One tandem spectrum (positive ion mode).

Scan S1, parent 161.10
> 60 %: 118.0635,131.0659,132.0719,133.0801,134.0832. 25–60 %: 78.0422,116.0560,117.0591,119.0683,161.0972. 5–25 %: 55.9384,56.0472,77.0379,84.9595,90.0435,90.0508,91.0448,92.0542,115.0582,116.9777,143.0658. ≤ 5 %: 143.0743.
Likely inorganic or metal-containing ion. A better scan would help confirm this. Confidence 0.78. Elutes at 3.8 min.

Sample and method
Species: Mus musculus
MS platform: ABI Sciex 5600 TripleTOF
Preparation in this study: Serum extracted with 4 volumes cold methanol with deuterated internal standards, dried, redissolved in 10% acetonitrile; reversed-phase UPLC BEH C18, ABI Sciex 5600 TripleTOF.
Material: serum
Genotype: Ahr heterozygous (Ahr+/-)
Treatment: none (chow diet)
Sample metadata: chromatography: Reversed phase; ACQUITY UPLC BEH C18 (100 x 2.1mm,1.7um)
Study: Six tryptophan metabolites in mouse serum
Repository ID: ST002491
